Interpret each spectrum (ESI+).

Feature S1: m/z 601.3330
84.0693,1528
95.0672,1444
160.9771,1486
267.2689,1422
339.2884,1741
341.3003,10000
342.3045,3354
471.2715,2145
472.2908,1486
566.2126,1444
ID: Tentative composition C27H54O12P+. RT 426 s.

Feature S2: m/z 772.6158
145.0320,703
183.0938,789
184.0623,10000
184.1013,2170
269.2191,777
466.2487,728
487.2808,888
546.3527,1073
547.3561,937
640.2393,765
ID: Tentative composition C44H87NO7P+. A better scan would help confirm this. Much of the strong signal is not assigned to this ion. RT 449 s.

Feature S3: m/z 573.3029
154.9956,1729
173.0076,760 <C6H5O6+>
203.0600,907
239.2296,1274
248.1903,809
249.1056,772
312.6781,748
313.2666,10000
314.2761,2439
335.0688,760
ID: A weak lead: LPI 16:0, C25H49O12P, [M+H]+. Estimated probability 0.58. RT 395 s.

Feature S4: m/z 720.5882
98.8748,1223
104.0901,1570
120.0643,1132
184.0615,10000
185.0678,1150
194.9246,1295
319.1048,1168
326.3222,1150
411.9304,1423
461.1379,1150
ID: Tentative composition C40H83NO7P+. RT 450 s.

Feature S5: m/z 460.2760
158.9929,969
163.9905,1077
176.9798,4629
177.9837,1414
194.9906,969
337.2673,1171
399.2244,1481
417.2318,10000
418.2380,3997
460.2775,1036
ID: Tentative composition C21H44NNaO6P+. A better scan would help confirm this. Much of the strong signal is not assigned to this ion. RT 415 s.

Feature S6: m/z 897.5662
399.2227,892
417.2343,2378
445.2623,883
460.2776,10000
461.2783,1685
462.2913,874
504.3428,1586
505.3391,964
544.3381,622 <C26H52NNaO7P+>
771.4625,640
ID: A weak lead: LPE O-16:1, C21H44NO6P, [2M+Na]+. This ion alone may not settle the call. Estimated probability 0.53. RT 415 s.

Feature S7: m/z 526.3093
81.0486,990
104.0981,1231
150.9989,1028
154.9970,1256
184.0620,1256
339.2832,4238
341.2978,10000
342.2994,4250
343.3029,1180
469.2541,1396 <C21H42O9P+ (C3H7N lost)>
ID: A weak lead: LPS 18:0, C24H48NO9P, [M+H]+. A better scan would help confirm this. Estimated probability 0.67. RT 430 s.

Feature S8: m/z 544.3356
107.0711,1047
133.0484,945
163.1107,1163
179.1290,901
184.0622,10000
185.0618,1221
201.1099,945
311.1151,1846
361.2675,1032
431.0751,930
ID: Tentative composition C28H51NO7P+. A better scan would help confirm this. RT 389 s.

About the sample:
Source: Homo sapiens
MS platform: maXis
Preparation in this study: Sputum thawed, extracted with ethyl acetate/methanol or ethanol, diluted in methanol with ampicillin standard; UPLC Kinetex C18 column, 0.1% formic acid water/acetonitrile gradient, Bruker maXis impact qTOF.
Material: sputum
Method: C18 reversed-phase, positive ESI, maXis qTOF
Dataset: Cross Sectional CF Sputum Samples
